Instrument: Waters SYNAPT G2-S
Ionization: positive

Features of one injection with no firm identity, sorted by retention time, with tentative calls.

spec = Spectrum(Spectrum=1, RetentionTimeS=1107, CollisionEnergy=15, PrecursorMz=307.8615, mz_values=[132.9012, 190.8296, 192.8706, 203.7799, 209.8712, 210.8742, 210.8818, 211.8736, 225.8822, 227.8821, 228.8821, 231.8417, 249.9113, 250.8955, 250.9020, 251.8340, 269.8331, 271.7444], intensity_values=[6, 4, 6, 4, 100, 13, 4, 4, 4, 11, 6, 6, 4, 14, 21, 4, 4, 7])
Likely inorganic or metal-containing ion.

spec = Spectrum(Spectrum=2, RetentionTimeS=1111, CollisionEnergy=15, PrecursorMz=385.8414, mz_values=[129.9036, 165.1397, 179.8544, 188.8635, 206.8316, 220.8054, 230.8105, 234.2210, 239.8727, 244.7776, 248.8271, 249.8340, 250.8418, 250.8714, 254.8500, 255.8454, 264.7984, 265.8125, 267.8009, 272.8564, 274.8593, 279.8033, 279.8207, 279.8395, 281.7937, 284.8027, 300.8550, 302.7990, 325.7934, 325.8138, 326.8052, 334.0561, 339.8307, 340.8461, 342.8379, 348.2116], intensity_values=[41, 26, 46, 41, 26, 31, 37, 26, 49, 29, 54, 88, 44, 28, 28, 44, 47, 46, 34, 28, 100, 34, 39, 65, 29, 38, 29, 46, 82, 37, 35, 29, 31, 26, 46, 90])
Neutral losses: HNCO to 342.8379. Low-mass fragments fit 165.1397 C10H17N2+. The spectrum may be mixed.

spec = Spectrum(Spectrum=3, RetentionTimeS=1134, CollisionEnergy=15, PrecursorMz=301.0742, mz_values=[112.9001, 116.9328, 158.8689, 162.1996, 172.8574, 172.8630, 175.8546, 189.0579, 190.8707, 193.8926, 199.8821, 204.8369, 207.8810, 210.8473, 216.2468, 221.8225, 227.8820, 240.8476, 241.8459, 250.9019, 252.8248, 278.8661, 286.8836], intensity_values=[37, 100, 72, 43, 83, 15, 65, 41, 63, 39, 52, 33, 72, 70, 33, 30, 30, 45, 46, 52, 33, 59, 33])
Composition C18H15NaOP+; not identified further. This ion alone may not settle the call. Some main peaks are unassigned, so the spectrum may be mixed.
